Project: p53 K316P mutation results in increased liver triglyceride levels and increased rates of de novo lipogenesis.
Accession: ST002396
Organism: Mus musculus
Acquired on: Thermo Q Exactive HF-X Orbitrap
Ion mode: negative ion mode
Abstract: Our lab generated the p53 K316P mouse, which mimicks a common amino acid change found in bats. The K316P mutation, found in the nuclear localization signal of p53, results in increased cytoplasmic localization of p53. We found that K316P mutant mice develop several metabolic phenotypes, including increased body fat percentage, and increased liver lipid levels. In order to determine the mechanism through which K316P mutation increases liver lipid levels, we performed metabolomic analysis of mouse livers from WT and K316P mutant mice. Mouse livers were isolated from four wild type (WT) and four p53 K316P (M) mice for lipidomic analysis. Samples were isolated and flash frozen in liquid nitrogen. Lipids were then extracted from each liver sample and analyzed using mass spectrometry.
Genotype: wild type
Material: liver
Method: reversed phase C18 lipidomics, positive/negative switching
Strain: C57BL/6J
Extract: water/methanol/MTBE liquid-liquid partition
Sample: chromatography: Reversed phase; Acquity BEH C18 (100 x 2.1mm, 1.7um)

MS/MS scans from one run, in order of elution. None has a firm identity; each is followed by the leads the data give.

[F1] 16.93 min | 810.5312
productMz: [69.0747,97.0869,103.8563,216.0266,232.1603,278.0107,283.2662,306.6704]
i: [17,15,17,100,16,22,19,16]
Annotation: Ion formula probably C44H77NO10P-. This scan alone may not settle the call.

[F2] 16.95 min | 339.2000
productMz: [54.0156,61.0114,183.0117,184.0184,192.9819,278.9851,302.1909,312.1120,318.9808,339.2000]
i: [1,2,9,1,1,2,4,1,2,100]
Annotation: C19H31O3S-; most likely C19H32O3S as [M-H]-. No structure assigned.

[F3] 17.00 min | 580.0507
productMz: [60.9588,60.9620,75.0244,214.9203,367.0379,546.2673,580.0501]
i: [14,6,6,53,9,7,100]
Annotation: Reads as inorganic or metal-containing ion. This scan alone may not settle the call. (p = 0.78)

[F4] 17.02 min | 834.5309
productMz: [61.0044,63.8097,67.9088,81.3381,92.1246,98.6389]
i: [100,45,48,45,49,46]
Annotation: Ion formula probably C46H77NO10P-. This scan alone may not settle the call. Some main peaks are unassigned, so the spectrum may be mixed.

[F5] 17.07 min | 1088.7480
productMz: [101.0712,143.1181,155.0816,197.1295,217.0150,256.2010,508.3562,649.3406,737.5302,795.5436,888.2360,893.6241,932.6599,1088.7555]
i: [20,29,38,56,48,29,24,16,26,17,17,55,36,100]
label: [null,null,"C5H9N5O-•","C10H17N2O2-",null,"C9H22N9-","C31H46N3O3-","C25H47N9O11-•",null,null,null,null,null,"precursor"]
Annotation: Ion formula probably C55H98N11O11-. This scan alone may not settle the call. (p = 0.69).
Possible structures for C55H99N11O11 [M-H]- (probability): CCC1NC(=O)CN(C)C(=O)C(C(C)C)N(C)C(=O)C(CC(C)C)N(C)C(=O)C(CC(C)C)N(C)C(=O)C(C)NC(=O)C(C)NC(=O)C(CC(C)C)N(C)C(=O)C(C(C)C)NC(=O)C(CC(C)C)N(C)C(=O)CN(C)C1=O: 0.18; something else: 0.82

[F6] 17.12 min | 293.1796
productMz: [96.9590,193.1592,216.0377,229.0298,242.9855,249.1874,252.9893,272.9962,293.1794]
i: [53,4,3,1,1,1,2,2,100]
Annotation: C14H29O4S-; most likely C14H30O4S as [M-H]-. No structure assigned.

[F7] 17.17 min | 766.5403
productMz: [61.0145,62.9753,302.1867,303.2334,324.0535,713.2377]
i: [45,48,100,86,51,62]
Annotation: Ion formula probably C43H77NO8P-.

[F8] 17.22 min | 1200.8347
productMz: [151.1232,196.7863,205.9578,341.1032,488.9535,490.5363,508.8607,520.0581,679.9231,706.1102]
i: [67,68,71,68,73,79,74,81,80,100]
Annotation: Ion formula probably C62H110N11O12-. Some main peaks are unassigned, so the spectrum may be mixed.

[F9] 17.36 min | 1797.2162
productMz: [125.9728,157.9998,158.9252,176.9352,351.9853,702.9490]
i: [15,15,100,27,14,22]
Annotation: Ion formula probably C94H177N2O25P2-. The selected precursor is its M+1 isotope peak.

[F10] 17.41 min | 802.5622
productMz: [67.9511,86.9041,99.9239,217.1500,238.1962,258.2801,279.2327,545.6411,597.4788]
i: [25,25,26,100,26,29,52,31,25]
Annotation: Ion formula probably C43H81NO10P-. Some main peaks are unassigned, so the spectrum may be mixed.

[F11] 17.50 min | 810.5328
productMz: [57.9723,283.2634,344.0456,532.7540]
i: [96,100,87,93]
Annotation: Ion formula probably C44H77NO10P-. This scan alone may not settle the call. Some main peaks are unassigned, so the spectrum may be mixed.

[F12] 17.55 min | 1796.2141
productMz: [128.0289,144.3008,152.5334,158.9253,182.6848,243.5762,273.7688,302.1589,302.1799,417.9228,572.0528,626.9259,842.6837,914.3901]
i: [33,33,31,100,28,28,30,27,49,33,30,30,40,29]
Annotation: Ion formula probably C94H177N2O25P2-. Some main peaks are unassigned, so the spectrum may be mixed.

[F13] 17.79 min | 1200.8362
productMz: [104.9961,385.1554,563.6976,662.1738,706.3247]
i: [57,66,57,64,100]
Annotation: Ion formula probably C62H110N11O12-. Some main peaks are unassigned, so the spectrum may be mixed.

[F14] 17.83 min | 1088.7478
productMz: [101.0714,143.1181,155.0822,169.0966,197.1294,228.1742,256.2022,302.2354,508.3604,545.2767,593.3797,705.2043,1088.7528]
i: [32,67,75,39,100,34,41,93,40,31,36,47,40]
label: [null,null,null,null,"C10H17N2O2-",null,"C9H22N9-",null,null,null,null,null,"precursor"]
Annotation: Ion formula probably C55H98N11O11-. This scan alone may not settle the call. (p = 0.69)

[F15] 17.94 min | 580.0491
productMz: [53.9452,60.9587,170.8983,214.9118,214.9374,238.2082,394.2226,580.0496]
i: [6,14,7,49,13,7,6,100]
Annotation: Reads as inorganic or metal-containing ion. (p = 0.65)

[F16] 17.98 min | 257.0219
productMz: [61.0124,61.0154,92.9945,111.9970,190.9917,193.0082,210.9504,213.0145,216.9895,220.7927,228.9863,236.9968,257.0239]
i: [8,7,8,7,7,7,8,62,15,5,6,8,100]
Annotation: Probably not a sample metabolite as such: nickel adduct ion, NiC6H16N2O3Cl-. This scan alone may not settle the call. (p = 0.71)

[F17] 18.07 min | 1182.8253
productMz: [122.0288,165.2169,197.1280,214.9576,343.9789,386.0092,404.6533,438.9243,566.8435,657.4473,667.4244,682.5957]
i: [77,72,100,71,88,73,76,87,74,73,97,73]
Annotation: Ion formula probably C62H108N11O11-. This ion alone may not settle the call.

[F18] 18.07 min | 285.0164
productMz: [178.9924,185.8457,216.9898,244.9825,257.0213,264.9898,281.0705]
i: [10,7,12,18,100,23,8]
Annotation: Candidate ion formulas, none certain: C14H9N2OS2- (59% of fragment height). Losses from the precursor: CO to 257.0213.

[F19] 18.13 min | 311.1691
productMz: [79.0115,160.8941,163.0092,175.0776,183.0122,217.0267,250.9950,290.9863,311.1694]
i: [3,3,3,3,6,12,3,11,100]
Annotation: Ion formula probably C17H27O3S-. The call may need more than this one scan.

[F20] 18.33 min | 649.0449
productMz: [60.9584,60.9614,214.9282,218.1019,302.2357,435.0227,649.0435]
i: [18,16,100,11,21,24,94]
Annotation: Reads as inorganic or metal-containing ion. (p = 0.80)

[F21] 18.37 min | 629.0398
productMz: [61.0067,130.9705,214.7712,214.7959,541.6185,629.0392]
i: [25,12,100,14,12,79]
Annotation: Reads as inorganic or metal-containing ion. (p = 0.65)

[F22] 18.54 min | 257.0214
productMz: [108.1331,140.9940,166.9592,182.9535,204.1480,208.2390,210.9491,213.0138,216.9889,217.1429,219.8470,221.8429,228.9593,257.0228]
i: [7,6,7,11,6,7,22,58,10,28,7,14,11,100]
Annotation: Probably not a sample metabolite as such: nickel adduct ion, NiC6H16N2O3Cl-. (p = 0.73)
